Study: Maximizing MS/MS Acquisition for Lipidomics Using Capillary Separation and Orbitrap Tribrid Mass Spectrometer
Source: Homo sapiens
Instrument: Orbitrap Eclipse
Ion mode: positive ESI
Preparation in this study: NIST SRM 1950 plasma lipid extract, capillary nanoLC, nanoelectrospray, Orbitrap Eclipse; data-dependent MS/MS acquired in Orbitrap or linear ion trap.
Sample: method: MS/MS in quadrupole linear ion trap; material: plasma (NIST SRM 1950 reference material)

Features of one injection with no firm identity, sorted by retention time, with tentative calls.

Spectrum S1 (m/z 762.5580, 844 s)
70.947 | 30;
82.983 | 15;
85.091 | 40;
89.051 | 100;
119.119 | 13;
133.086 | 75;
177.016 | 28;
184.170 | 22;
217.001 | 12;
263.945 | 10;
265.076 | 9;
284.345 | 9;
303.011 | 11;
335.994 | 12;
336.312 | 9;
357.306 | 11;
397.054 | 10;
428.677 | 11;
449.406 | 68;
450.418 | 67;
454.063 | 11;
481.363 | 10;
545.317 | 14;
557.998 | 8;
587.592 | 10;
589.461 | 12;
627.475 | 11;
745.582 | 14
No confident formula. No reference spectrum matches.

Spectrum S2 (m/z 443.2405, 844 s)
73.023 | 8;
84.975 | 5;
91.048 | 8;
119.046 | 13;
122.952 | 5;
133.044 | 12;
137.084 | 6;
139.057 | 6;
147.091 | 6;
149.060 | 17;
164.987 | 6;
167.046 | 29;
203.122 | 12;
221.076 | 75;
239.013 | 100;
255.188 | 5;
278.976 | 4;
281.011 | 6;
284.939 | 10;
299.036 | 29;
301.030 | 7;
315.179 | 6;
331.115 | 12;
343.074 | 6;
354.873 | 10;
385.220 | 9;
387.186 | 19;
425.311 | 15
Tentative composition C24H36NaO6+.

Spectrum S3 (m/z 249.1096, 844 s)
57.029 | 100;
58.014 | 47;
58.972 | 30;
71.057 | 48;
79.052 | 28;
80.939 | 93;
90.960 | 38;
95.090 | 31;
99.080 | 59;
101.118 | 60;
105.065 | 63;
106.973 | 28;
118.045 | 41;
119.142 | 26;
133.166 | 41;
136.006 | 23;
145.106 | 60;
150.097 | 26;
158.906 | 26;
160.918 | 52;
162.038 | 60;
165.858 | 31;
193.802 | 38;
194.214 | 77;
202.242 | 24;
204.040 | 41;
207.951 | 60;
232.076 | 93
Composition C12H18NaO4+; not identified further. This ion alone may not settle the call. Much of the strong signal is not assigned to this ion.

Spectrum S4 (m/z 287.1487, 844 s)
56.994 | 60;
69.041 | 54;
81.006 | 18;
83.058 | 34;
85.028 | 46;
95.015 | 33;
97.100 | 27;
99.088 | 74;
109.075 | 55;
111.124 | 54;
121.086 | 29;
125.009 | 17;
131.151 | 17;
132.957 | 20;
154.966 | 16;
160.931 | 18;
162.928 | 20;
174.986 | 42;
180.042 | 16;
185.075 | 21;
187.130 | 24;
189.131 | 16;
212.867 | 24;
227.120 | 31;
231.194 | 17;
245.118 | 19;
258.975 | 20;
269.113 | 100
No confident formula. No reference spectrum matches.

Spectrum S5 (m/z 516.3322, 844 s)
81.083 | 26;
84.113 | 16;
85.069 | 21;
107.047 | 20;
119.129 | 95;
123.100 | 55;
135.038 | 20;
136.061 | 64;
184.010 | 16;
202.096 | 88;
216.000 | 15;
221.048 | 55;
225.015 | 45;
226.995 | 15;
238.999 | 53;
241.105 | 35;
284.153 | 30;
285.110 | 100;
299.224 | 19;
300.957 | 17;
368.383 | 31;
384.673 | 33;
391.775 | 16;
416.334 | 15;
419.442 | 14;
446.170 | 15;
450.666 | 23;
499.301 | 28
No confident formula. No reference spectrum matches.

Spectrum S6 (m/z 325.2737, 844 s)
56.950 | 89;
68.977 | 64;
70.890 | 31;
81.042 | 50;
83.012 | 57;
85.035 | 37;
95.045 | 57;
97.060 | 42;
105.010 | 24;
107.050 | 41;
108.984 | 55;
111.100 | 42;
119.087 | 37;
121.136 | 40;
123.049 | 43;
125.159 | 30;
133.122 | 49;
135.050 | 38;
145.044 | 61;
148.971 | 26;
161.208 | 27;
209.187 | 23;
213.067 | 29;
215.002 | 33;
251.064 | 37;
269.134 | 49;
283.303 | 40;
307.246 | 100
No confident formula. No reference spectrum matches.

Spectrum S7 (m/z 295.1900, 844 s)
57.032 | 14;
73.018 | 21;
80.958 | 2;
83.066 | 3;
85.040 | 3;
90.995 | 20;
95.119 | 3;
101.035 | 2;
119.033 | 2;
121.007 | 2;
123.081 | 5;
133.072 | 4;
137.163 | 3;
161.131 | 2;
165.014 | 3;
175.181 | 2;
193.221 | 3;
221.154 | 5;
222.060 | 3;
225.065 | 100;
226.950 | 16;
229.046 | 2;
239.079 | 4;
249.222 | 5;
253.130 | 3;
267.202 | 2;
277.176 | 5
Likely siloxane background ion. This scan alone may not settle the call.

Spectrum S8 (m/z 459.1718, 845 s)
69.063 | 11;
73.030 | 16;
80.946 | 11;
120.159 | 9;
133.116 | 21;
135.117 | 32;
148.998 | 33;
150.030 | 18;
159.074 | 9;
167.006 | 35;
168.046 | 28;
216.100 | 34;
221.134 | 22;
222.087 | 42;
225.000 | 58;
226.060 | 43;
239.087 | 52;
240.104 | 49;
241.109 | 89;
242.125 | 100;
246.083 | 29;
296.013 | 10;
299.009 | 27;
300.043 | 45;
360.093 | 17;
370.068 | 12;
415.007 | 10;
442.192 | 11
No confident formula. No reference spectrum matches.

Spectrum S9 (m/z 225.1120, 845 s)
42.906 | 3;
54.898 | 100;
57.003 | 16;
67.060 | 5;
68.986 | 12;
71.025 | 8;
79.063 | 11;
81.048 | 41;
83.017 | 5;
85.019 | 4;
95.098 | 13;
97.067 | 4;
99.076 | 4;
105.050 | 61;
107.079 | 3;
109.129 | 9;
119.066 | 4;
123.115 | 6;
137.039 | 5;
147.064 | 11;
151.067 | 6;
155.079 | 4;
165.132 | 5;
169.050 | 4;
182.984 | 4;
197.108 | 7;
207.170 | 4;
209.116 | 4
Composition C12H17O4+; not identified further. This scan alone may not settle the call.

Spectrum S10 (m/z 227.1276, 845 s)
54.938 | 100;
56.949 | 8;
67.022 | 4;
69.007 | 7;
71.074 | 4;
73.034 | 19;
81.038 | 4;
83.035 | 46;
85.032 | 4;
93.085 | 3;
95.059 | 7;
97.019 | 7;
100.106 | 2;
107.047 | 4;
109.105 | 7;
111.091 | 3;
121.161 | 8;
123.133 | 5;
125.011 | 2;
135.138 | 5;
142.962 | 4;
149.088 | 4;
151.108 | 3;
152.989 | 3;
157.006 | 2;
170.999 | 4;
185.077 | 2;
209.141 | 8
Composition C12H19O4+; not identified further. This scan alone may not settle the call. Much of the strong signal is not assigned to this ion.

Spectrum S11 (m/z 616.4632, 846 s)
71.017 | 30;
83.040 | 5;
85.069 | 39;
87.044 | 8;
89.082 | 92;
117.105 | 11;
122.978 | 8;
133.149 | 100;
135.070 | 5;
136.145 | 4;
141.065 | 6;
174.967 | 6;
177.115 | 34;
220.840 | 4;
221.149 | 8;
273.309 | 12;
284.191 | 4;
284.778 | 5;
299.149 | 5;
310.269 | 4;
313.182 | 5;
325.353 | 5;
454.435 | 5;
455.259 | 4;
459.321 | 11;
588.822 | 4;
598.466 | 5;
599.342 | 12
No confident formula. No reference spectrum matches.

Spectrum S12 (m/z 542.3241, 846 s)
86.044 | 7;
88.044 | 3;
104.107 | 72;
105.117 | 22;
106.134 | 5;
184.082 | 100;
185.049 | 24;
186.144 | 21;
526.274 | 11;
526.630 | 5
Composition C28H49NO7P+; not identified further. This scan alone may not settle the call.

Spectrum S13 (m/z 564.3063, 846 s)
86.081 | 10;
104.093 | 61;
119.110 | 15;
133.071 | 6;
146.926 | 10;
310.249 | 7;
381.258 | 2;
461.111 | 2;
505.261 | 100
Composition C28H48NNaO7P+; not identified further. This scan alone may not settle the call.

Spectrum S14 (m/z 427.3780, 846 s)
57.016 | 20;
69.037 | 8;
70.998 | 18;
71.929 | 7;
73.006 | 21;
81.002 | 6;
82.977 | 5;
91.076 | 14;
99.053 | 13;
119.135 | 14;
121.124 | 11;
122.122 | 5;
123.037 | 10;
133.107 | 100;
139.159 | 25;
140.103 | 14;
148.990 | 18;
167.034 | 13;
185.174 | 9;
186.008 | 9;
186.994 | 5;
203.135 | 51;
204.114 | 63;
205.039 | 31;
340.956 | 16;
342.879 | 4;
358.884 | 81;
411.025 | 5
Tentative composition C26H51O4+. This scan alone may not settle the call. Much of the strong signal is not assigned to this ion.

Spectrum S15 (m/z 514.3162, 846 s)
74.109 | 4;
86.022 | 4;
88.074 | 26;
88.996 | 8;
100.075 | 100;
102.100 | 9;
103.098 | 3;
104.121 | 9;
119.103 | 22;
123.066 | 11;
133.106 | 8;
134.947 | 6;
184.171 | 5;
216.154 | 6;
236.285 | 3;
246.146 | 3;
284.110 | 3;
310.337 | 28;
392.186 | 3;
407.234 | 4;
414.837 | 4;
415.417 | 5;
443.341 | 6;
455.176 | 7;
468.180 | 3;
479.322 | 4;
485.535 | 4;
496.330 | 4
No confident formula. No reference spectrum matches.

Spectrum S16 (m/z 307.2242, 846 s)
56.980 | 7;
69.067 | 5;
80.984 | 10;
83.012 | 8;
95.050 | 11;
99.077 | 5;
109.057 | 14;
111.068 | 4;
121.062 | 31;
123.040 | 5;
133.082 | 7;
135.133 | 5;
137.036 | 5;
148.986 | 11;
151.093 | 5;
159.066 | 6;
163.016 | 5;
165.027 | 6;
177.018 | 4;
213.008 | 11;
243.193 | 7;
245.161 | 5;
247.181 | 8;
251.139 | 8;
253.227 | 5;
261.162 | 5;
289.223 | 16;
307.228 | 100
No confident formula. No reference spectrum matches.

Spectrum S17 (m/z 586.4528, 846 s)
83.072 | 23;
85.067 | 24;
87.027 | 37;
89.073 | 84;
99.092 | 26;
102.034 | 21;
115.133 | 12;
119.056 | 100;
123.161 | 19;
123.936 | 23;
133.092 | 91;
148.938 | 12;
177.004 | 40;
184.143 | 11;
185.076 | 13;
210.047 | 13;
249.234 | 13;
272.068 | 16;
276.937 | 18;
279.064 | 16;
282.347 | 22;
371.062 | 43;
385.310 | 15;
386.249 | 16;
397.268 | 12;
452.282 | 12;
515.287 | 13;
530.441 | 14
No confident formula. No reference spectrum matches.

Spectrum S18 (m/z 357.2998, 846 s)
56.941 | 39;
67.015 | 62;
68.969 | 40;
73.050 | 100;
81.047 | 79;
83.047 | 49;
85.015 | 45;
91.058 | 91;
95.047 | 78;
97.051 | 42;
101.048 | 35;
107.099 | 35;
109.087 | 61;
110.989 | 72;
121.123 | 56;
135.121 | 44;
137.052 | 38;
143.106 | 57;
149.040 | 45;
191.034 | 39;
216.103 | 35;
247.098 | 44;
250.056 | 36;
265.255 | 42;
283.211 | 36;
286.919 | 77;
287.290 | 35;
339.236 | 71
Tentative composition C21H41O4+. This scan alone may not settle the call.

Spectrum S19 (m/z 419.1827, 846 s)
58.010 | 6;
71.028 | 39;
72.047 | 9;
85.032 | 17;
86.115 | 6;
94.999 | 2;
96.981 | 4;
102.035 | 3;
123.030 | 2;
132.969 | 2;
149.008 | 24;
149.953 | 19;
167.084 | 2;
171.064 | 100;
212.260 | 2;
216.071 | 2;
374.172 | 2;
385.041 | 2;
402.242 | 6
Tentative composition C24H28NaO5+. This ion alone may not settle the call.
Annotated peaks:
- 171.064 C8H11O4+
